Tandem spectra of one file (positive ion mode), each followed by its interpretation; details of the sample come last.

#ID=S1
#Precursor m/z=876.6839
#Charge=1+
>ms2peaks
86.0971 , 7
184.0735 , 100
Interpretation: Likely the lipid PC O-44:6 (C52H94NO7P, [M+H]+). Retention 22.5 min. CE 30.
Peak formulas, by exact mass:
- 86.0971: C5H12N+
- 184.0735: C5H15NO4P+

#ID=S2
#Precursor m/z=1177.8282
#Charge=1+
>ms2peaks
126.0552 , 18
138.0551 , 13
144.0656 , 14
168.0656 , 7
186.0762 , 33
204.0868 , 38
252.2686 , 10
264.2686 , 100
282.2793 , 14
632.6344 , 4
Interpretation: Tentatively CCCCCCCCCCCCCC=CC(O)C(COC1OC(CO)C(OC2OC(CO)C(O)C(OC3OC(CO)C(O)C(O)C3NC(C)=O)C2O)C(O)C1O)NC(=O)CCCCCCCCCCCCCCCCCCCCCCC or a related isomer (C62H116N2O18, [M+H]+). Retention 25.1 min. CE 30.
Peak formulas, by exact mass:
- 126.0552: C6H8NO2+
- 138.0551: C7H8NO2+
- 144.0656: C6H10NO3+
- 168.0656: C8H10NO3+
- 186.0762: C8H12NO4+
- 204.0868: C8H14NO5+
- 252.2686: C17H34N+
- 264.2686: C18H34N+
- 282.2793: C18H36NO+
Ranked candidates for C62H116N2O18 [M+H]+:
- CCCCCCCCCCCCCC=CC(O)C(COC1OC(CO)C(OC2OC(CO)C(O)C(OC3OC(CO)C(O)C(O)C3NC(C)=O)C2O)C(O)C1O)NC(=O)CCCCCCCCCCCCCCCCCCCCCCC, p=21%
- GA2 d18:1/24:0, CCCCCCCCCCCCCC=CC(O)C(COC1OC(CO)C(OC2OC(CO)C(OC3OC(CO)C(O)C(O)C3NC(C)=O)C(O)C2O)C(O)C1O)NC(=O)CCCCCCCCCCCCCCCCCCCCCCC, p=11%
- other, p=68%

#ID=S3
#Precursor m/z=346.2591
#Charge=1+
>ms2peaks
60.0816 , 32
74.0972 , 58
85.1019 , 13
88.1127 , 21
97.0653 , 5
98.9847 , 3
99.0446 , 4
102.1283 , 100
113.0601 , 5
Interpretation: Ion formula probably C18H36NO5+. Retention 23.9 min. CE 30.
Peak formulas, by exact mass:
- 60.0816: C3H10N+
- 74.0972: C4H12N+
- 85.1019: C6H13+
- 88.1127: C5H14N+
- 97.0653: C6H9O+
- 102.1283: C6H16N+
- 113.0601: C6H9O2+

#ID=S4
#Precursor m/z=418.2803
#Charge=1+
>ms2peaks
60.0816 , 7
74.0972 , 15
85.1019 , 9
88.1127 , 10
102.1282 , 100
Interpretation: Formula candidates: C21H40NO7+ 0.89. Assuming C21H40NO7+: fragments: 102.1282 C6H16N+, 88.1127 C5H14N+, 85.1019 C6H13+, 74.0972 C4H12N+, 60.0816 C3H10N+. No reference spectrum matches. Retention 21.5 min. CE 30.

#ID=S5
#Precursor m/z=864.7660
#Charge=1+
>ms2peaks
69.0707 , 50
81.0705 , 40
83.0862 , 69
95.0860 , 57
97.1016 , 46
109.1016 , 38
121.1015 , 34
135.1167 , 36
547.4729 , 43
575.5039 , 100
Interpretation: Fragments with one fitting formula: 135.1167 C10H15+, 121.1015 C9H13+, 109.1016 C8H13+, 97.1016 C7H13+, 95.0860 C7H11+, 83.0862 C6H11+, 81.0705 C6H9+, 69.0707 C5H9+. Formula: undetermined. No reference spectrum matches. Retention 25.6 min. CE 30.

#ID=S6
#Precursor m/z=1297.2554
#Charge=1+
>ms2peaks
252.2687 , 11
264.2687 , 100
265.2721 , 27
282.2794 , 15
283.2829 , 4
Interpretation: Ion formula probably C84H163N2O6+. The selected precursor is its M+1 isotope peak. Retention 24.9 min. CE 30.

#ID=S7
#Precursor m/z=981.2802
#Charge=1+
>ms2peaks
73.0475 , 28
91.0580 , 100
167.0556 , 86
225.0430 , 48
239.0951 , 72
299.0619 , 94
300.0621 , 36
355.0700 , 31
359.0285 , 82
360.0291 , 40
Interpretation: Likely siloxane background ion. Retention 24.4 min. CE 30.

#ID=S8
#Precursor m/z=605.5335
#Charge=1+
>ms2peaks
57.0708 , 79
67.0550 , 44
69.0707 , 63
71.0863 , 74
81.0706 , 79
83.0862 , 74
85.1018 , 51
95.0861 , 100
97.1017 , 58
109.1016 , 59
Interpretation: Fragments with one fitting formula: 109.1016 C8H13+, 97.1017 C7H13+, 95.0861 C7H11+, 85.1018 C6H13+, 83.0862 C6H11+, 81.0706 C6H9+, 71.0863 C5H11+, 69.0707 C5H9+, 67.0550 C5H7+. Formula: undetermined. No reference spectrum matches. Retention 22.3 min. CE 30.

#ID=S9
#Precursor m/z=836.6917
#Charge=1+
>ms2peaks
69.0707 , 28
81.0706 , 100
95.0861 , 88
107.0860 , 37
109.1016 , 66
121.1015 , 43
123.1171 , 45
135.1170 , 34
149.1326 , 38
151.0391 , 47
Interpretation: Fragments with one fitting formula: 149.1326 C11H17+, 135.1170 C10H15+, 123.1171 C9H15+, 121.1015 C9H13+, 109.1016 C8H13+, 107.0860 C8H11+, 95.0861 C7H11+, 81.0706 C6H9+, 69.0707 C5H9+. Formula: undetermined. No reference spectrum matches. Retention 25.6 min. CE 30.

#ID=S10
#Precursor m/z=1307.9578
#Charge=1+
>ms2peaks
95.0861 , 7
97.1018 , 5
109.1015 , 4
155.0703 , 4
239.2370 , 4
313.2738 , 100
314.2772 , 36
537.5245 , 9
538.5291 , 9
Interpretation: Fragments with one fitting formula: 97.1018 C7H13+, 95.0861 C7H11+. Formula: undetermined. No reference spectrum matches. Retention 24.4 min. CE 30.

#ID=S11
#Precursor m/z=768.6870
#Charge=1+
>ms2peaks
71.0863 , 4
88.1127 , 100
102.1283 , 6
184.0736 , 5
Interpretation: Fragments with one fitting formula: 102.1283 C6H16N+, 88.1127 C5H14N+. Formula: undetermined. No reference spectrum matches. Retention 25.5 min. CE 30.

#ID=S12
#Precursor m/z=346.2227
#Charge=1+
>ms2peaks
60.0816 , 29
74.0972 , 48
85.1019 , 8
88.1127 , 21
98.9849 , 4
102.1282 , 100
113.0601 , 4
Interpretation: Ion formula probably C17H32NO6+. Retention 24.7 min. CE 30.
Peak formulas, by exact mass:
- 85.1019: C6H13+

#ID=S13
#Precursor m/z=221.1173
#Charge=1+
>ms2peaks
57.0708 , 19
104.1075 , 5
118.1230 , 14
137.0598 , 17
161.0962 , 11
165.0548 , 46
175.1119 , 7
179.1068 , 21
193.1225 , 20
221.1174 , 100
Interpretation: Likely formula C13H16O3 ([M+H]+, ion C13H17O3+). Retention 24.6 min. CE 30.
Peak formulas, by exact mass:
- 57.0708: C4H9+
- 137.0598: C8H9O2+ (loss of C5H8O)
- 161.0962: C11H13O+ (loss of C2H4O2)
- 165.0548: C9H9O3+ (loss of C4H8)
- 175.1119: C12H15O+ (loss of CH2O2)
- 179.1068: C11H15O2+ (loss of C2H2O)
- 193.1225: C12H17O2+ (loss of CO)
- 221.1174: C13H17O3+ precursor

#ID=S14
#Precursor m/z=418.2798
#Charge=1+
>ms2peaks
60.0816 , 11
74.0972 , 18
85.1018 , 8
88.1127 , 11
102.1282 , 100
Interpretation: Formula candidates: C21H40NO7+ 0.87. Assuming C21H40NO7+: fragments: 102.1282 C6H16N+, 88.1127 C5H14N+, 85.1018 C6H13+, 74.0972 C4H12N+, 60.0816 C3H10N+. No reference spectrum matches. Retention 22.7 min. CE 30.

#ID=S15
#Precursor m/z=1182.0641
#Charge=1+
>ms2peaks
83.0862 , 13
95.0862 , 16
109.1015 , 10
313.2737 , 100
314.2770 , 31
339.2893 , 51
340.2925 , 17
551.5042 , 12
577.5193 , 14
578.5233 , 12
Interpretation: Fragments with one fitting formula: 109.1015 C8H13+, 95.0862 C7H11+, 83.0862 C6H11+. Formula: undetermined. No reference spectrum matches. Retention 22.7 min. CE 30.

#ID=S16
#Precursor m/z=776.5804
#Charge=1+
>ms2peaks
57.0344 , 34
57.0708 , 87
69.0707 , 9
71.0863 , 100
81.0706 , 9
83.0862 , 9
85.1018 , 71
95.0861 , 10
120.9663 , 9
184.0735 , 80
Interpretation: A weak lead: PS O-36:1, C42H82NO9P, [M+H]+. Retention 22.1 min. CE 30.
Peak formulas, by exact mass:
- 57.0344: C3H5O+
- 57.0708: C4H9+
- 69.0707: C5H9+
- 71.0863: C5H11+
- 81.0706: C6H9+
- 83.0862: C6H11+
- 85.1018: C6H13+
- 95.0861: C7H11+
- 184.0735: C5H15NO4P+

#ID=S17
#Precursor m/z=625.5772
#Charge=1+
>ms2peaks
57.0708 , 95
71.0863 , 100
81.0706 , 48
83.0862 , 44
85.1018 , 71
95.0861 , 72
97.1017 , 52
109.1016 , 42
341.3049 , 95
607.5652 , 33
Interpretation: Ion formula probably C39H77O5+. Retention 26.0 min. CE 30.
Peak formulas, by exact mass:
- 57.0708: C4H9+
- 71.0863: C5H11+
- 81.0706: C6H9+
- 83.0862: C6H11+
- 85.1018: C6H13+
- 95.0861: C7H11+
- 97.1017: C7H13+
- 109.1016: C8H13+
- 341.3049: C21H41O3+
- 607.5652: C39H75O4+ (loss of H2O)

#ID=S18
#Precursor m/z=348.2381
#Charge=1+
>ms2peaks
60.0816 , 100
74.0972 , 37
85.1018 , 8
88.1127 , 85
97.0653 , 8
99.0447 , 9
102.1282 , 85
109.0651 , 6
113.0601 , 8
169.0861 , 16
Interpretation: Ion formula probably C17H34NO6+. Retention 22.9 min. CE 30.
Peak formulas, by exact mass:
- 85.1018: C6H13+
- 97.0653: C6H9O+
- 99.0447: C5H7O2+
- 109.0651: C7H9O+
- 113.0601: C6H9O2+
- 169.0861: C9H13O3+

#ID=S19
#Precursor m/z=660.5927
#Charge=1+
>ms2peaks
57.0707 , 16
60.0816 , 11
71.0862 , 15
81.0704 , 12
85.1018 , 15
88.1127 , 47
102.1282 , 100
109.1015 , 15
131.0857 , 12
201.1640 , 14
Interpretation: Formula candidates: C42H78NO4+ 0.82. Assuming C42H78NO4+: peaks explained: 201.1640 C15H21+, 131.0857 C10H11+, 109.1015 C8H13+, 85.1018 C6H13+, 81.0704 C6H9+, 71.0862 C5H11+, 57.0707 C4H9+. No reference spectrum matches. Retention 22.8 min. CE 30.

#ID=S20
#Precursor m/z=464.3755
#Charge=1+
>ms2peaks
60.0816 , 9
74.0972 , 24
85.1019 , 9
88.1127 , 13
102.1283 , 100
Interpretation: Fragments with one fitting formula: 102.1283 C6H16N+, 88.1127 C5H14N+, 85.1019 C6H13+, 74.0972 C4H12N+. Formula candidates: C28H50NO4+ 0.48. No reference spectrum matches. The spectrum may be mixed. Retention 24.6 min. CE 30.

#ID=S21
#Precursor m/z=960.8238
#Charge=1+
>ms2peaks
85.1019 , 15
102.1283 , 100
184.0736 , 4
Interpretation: Fragments with one fitting formula: 102.1283 C6H16N+, 85.1019 C6H13+. Formula: undetermined. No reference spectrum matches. Retention 25.5 min. CE 30.

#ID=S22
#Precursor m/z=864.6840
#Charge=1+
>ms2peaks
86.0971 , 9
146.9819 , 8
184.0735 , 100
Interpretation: Ion formula probably C51H95NO7P+. Retention 23.3 min. CE 30.
Peak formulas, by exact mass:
- 86.0971: C5H12N+
- 184.0735: C5H15NO4P+

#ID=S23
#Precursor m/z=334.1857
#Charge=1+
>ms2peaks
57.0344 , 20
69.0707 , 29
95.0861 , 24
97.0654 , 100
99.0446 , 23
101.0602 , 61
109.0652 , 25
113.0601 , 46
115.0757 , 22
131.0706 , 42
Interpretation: Likely formula C15H24O7 ([M+NH4]+, ion C15H28NO7+). Retention 21.9 min. CE 30.
Peak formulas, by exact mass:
- 57.0344: C3H5O+
- 69.0707: C5H9+
- 95.0861: C7H11+
- 97.0654: C6H9O+
- 99.0446: C5H7O2+
- 101.0602: C5H9O2+
- 109.0652: C7H9O+
- 113.0601: C6H9O2+
- 115.0757: C6H11O2+
- 131.0706: C6H11O3+

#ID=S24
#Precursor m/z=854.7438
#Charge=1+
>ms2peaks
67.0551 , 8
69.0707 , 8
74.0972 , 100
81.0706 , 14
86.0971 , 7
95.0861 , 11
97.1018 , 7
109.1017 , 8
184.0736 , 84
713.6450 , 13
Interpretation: Fragments with one fitting formula: 109.1017 C8H13+, 97.1018 C7H13+, 95.0861 C7H11+, 86.0971 C5H12N+, 81.0706 C6H9+, 74.0972 C4H12N+, 69.0707 C5H9+. Formula: undetermined. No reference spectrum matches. Retention 25.5 min. CE 30.

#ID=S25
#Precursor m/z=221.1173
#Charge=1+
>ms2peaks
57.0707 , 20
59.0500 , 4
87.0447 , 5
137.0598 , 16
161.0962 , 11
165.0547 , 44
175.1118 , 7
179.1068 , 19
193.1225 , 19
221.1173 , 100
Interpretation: Likely formula C13H16O3 ([M+H]+, ion C13H17O3+). Retention 21.7 min. CE 30.
Peak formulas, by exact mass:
- 57.0707: C4H9+
- 59.0500: C3H7O+
- 87.0447: C4H7O2+
- 137.0598: C8H9O2+ (loss of C5H8O)
- 161.0962: C11H13O+ (loss of C2H4O2)
- 165.0547: C9H9O3+ (loss of C4H8)
- 175.1118: C12H15O+ (loss of CH2O2)
- 179.1068: C11H15O2+ (loss of C2H2O)
- 193.1225: C12H17O2+ (loss of CO)
- 221.1173: C13H17O3+ precursor

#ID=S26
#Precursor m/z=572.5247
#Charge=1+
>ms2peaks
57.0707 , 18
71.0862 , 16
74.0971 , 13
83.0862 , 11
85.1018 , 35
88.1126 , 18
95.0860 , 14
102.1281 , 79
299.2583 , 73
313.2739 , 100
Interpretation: Ion formula probably C34H70NO5+. Retention 22.0 min. CE 30.
Peak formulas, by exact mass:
- 57.0707: C4H9+
- 71.0862: C5H11+
- 83.0862: C6H11+
- 85.1018: C6H13+
- 95.0860: C7H11+
- 299.2583: C18H35O3+
- 313.2739: C19H37O3+

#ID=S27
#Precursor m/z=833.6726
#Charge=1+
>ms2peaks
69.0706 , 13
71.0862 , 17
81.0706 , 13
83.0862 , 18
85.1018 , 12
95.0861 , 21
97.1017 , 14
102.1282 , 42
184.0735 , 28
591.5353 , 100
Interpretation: Fragments with one fitting formula: 102.1282 C6H16N+, 97.1017 C7H13+, 95.0861 C7H11+, 85.1018 C6H13+, 83.0862 C6H11+, 81.0706 C6H9+, 71.0862 C5H11+, 69.0706 C5H9+. Formula: undetermined. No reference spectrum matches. Retention 21.5 min. CE 30.

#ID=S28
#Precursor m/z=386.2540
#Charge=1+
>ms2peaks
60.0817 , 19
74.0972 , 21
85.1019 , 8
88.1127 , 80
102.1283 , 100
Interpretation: Ion formula probably C20H36NO6+. Retention 24.8 min. CE 30.
Peak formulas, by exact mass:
- 60.0817: C3H10N+
- 74.0972: C4H12N+
- 85.1019: C6H13+
- 88.1127: C5H14N+
- 102.1283: C6H16N+

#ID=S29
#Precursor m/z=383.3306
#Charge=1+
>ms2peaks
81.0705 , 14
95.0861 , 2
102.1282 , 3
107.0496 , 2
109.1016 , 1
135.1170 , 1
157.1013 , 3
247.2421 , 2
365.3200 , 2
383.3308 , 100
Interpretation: Tentatively 3,5-cholestadien-7-one, CC(C)CCCC(C)C1CCC2C3C(=O)C=C4C=CCCC4(C)C3CCC12C or a related isomer (C27H42O, [M+H]+). Likely class: Steroids and steroid derivatives. Retention 25.2 min. CE 30.
Peak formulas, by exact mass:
- 81.0705: C6H9+
- 95.0861: C7H11+
- 107.0496: C7H7O+
- 109.1016: C8H13+
- 135.1170: C10H15+
- 157.1013: C12H13+
- 247.2421: C18H31+
- 365.3200: C27H41+ (loss of H2O)
- 383.3308: C27H43O+ precursor
Ranked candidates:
- 3,5-cholestadien-7-one, CC(C)CCCC(C)C1CCC2C3C(=O)C=C4C=CCCC4(C)C3CCC12C as [M+H]+, p=31%
- CC(C)CCCC(C)C1CCC2C3=CC=C4CC(=O)CCC4(C)C3CCC21C as [M+H]+, p=13%
- 7-Oxocholesterol, CC(C)CCCC(C)C1CCC2C3C(=O)C=C4CC(O)CCC4(C)C3CCC12C as [M+H-H2O]+, p=4%
- CC(C)CCCC(C)C1CCC2C3C(C=O)=C4C=CCCC4(C)C3CCC12C as [M+H]+, p=4%
- other, p=48%

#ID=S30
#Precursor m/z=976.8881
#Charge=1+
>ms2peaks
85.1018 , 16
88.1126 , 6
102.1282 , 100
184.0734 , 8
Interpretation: Fragments with one fitting formula: 102.1282 C6H16N+, 88.1126 C5H14N+, 85.1018 C6H13+. Formula: undetermined. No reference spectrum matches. Retention 26.5 min. CE 30.

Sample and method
Species: Homo sapiens
Mass spectrometer: Thermo Q Exactive Orbitrap
Study design: Untargeted lipidomics of MiaPaCa-2 pancreatic cancer cells compared between control and cystine limitation stress adapted (CLSA) cells. The study asks how chronic cystine limitation reprograms lipid metabolism.
Preparation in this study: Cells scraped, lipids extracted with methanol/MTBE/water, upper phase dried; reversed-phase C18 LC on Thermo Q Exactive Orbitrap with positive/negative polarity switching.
Strain: MiaPaCa-2
Extract: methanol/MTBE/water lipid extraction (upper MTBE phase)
Material: pancreatic cancer cells
This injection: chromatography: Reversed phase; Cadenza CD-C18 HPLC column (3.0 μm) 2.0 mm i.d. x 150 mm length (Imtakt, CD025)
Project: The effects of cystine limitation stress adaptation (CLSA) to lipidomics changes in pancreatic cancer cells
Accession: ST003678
